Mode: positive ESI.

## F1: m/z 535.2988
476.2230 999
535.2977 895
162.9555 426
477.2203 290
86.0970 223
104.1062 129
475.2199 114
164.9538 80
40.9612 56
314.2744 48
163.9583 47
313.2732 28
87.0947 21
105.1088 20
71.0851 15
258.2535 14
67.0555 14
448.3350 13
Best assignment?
Low-mass fragments fit 104.1062 C5H14NO+, 86.0970 C5H12N+. No confident formula. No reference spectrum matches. Elutes at 10.0 min.

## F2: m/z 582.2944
104.1068 999 C5H14NO+
582.2946 643 C28H50KNO7P+ precursor
523.2214 536 C25H41KO7P+ loss of C3H9N
524.2249 120
86.0961 47 C5H12N+
87.0996 14
162.9527 13
105.1067 13
What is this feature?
Ion formula probably C28H50KNO7P+. This scan alone may not settle the call. Elutes at 10.1 min.

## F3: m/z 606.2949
104.1067 999 C5H14NO+
547.2189 611 C27H41KO7P+ loss of C3H9N
606.2937 470 C30H50KNO7P+ precursor
86.0970 140 C5H12N+
548.2217 85
105.1102 40
71.0724 16
162.9510 14
105.0900 12
163.1123 12
562.3192 11
Annotation?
Probably LPC 22:6, C30H50NO7P, as [M+K]+. This ion alone may not settle the call. Elutes at 10.2 min.

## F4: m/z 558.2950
104.1067 999 C5H14NO+
558.2944 592 C26H50KNO7P+ precursor
499.2218 380 C23H41KO7P+ loss of C3H9N
86.0961 106 C5H12N+
500.2277 71
105.1103 70
134.0877 16
162.9555 15
60.0801 14
45.0341 14
127.1084 12
What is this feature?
Tentatively the lipid LPC 18:2 (C26H50NO7P, [M+K]+). Elutes at 10.4 min.

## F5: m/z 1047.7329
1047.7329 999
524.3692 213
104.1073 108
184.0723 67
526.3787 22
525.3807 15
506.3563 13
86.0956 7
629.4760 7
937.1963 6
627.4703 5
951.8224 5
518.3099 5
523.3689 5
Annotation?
Composition C52H109N2O14P2+; not identified further. Elutes at 10.5 min.

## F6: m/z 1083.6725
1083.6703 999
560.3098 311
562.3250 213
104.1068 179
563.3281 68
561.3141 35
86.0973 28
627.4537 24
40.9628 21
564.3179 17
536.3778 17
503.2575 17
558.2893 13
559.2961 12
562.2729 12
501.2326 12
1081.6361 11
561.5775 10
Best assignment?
Low-mass fragments fit 104.1068 C5H14NO+, 86.0973 C5H12N+. No confident formula. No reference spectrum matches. Elutes at 10.6 min.

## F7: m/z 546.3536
546.3546 999 C26H54NNaO7P+ precursor
104.1071 943 C5H14NO+
184.0728 744
528.3428 126 C26H52NNaO6P+ loss of H2O
487.2786 57 C23H45NaO7P+ loss of C3H9N
86.0966 51 C5H12N+
185.0767 28
258.1104 27
105.1100 21
529.3456 20
60.0816 16
363.2893 13
71.0731 11
What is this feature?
Ion formula probably C26H54NNaO7P+. Likely class: Glycerophospholipids. Elutes at 10.6 min.

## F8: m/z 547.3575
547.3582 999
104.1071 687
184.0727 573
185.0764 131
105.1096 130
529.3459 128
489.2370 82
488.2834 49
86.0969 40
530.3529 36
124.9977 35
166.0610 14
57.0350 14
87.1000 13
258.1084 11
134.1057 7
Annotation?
Tentatively the lipid LPC 20:3 (C28H52NO7P, [M+H]+). The selected precursor is its M+1 isotope peak. Elutes at 10.6 min.

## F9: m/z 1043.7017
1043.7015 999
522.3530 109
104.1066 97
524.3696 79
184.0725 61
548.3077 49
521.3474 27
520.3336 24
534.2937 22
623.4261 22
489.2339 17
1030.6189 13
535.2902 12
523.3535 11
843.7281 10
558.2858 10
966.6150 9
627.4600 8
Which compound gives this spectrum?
Composition C52H105N2O14P2+; not identified further. This scan alone may not settle the call. Elutes at 10.7 min.

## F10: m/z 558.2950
104.1072 999 C5H14NO+
558.2945 502 C26H50KNO7P+ precursor
499.2221 456 C23H41KO7P+ loss of C3H9N
86.0968 100 C5H12N+
500.2236 66
105.1112 19
Best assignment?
Tentatively the lipid LPC 18:2 (C26H50NO7P, [M+K]+). Elutes at 10.9 min.

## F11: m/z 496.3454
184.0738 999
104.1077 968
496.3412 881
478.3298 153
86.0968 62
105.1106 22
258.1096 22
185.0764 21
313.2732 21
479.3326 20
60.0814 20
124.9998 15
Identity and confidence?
Low-mass fragments fit 104.1077 C5H14NO+, 86.0968 C5H12N+. Formula candidates: C24H50NO9+ 0.22. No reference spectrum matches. Elutes at 11.0 min.

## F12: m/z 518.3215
104.1064 999 C5H14NO+
518.3229 849 C24H50NNaO7P+ precursor
184.0739 581
459.2449 556 C21H41NaO7P+ loss of C3H9N
86.0979 230
105.1109 115
460.2455 109
121.1003 88 C9H13+
111.0786 79 C5H12NaO+
166.1401 78
501.3122 66
133.0882 64
58.0643 63 C3H8N+
500.2963 61
324.1992 59
60.0790 56
146.9723 49
186.0759 47 C8H12NO4+
What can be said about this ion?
Probably LPC 16:0, C24H50NO7P, as [M+Na]+. Elutes at 11.3 min.

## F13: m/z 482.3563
104.1069 999 C5H14NO+
482.3580 509 C24H53NO6P+ precursor
184.0726 266 C5H15NO4P+
86.0963 56 C5H12N+
464.3146 52
125.0011 50
60.0809 26
105.1097 25
89.0600 22
133.0859 17
283.1757 15
75.0442 14
What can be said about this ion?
Ion C24H53NO6P+, likely [M+H]+ of C24H52NO6P; structure open. Likely class: Glycerophospholipids. Elutes at 11.4 min.

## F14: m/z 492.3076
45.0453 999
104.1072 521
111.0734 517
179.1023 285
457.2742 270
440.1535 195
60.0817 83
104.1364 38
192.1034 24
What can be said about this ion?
Low-mass fragments fit 104.1072 C5H14NO+, 60.0817 C3H10N+. No confident formula. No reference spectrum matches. Elutes at 11.7 min.

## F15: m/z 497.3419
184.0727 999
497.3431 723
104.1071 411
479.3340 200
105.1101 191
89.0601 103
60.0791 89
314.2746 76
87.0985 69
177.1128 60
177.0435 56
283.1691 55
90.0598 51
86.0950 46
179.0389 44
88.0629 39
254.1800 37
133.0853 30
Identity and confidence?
Composition C24H51NO7P+; not identified further. Likely class: Glycerophospholipids. The selected precursor is its M+1 isotope peak. Elutes at 11.7 min.

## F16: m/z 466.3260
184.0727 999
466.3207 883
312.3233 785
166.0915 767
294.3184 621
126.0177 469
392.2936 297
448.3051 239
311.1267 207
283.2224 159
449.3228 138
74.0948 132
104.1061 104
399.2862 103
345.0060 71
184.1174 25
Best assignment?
Low-mass fragments fit 126.0177 C5H4NO3+, 104.1061 C5H14NO+. No confident formula. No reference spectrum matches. Elutes at 11.9 min.

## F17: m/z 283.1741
45.0341 999 C2H5O+
89.0596 799 C4H9O2+
133.0814 124
204.1359 46
85.0654 32
91.0502 30
71.0860 29
183.0955 16
195.1692 12
89.0956 10
Annotation?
Tentatively Hexaethylene glycol, OCCOCCOCCOCCOCCOCCO (C12H26O7, [M+H]+). Likely class: Organooxygen compounds. Elutes at 12.1 min.
Structure candidates for C12H26O7 [M+H]+, most likely first: 69% Hexaethylene glycol, OCCOCCOCCOCCOCCOCCO; 31% not listed

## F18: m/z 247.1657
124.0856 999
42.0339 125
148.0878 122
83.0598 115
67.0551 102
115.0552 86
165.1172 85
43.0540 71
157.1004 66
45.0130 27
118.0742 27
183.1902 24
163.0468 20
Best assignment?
Ion formula probably C12H19N6+. This ion alone may not settle the call. Elutes at 12.2 min.

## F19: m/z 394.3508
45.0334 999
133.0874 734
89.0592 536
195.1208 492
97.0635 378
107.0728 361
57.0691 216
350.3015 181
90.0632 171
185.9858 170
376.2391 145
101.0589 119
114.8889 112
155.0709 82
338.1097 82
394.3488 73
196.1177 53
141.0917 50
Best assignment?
Ion formula probably C21H48NO5+. This spectrum alone may not be enough to confirm it. Elutes at 12.5 min.

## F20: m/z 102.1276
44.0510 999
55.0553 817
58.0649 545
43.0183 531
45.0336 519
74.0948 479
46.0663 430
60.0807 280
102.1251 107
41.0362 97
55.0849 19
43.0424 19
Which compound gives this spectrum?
Ion formula probably C6H16N+. This ion alone may not settle the call. Elutes at 12.5 min.

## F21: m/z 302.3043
302.3040 999 C18H40NO2+ precursor
106.0850 204 C4H12NO2+
44.0503 135 C2H6N+
85.0297 113
74.0593 104 C3H8NO+
284.2939 90 C18H38NO+ loss of H2O
267.1709 80
71.0862 77 C5H11+
58.0649 76 C3H8N+
112.0727 53
285.2216 45
57.0686 41
95.0836 39
245.1178 38
226.0827 37
232.0981 37
73.0281 30 C3H5O2+
44.0654 22
What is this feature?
Ion C18H40NO2+, likely [M+H]+ of C18H39NO2; structure open. Elutes at 12.5 min.
Structure candidates for C18H36O2 [M+NH4]+, most likely first: 10% stearic acid, CCCCCCCCCCCCCCCCCC(=O)O; 5% Methyl heptadecanoate, CCCCCCCCCCCCCCCCC(=O)OC; 85% not listed

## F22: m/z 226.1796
131.0837 999
55.0551 737 C4H7+
98.0980 576
81.0687 565 C6H9+
70.0660 543 C4H8N+
41.0383 495 C3H5+
57.0699 441 C4H9+
79.0570 413
43.0539 294 C3H7+
163.1090 235
173.1228 225
95.0845 220 C7H11+
67.0522 215
121.1011 187 C9H13+
93.0680 127
134.0924 117
84.0803 68 C5H10N+
154.1533 56
Best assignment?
Ion formula probably C13H24NO2+. Elutes at 12.5 min.

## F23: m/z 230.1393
230.1399 999 C12H16N5+ precursor
124.0872 331 C6H10N3+
148.0879 234
42.0341 173 C2H4N+
82.0659 115 C5H8N+
149.0788 69
71.0840 66
43.0544 55 C3H7+
154.0742 48
66.0337 44 C4H4N+
105.0670 39
172.0850 36
199.1067 31
107.0631 27
213.1114 22
129.9692 22
62.0579 20
57.0686 11
What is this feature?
Composition C12H16N5+; not identified further. Likely class: Diazines. This scan alone may not settle the call. Elutes at 12.6 min.

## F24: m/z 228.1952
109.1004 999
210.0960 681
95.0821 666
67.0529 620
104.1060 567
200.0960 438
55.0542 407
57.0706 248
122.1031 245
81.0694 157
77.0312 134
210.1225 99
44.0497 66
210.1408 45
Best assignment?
Composition C13H26NO2+; not identified further. Elutes at 12.6 min.

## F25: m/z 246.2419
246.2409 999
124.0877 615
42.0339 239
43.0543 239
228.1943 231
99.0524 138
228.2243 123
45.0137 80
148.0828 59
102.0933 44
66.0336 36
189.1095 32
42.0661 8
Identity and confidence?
Low-mass fragments fit 43.0543 C3H7+, 42.0339 C2H4N+. Formula candidates: C14H32NO2+ 0.23. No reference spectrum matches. Elutes at 12.9 min.

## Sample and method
Species: Homo sapiens
Instrument: 6545 Q-TOF LC/MS
Dose: 2 uL injection
Title: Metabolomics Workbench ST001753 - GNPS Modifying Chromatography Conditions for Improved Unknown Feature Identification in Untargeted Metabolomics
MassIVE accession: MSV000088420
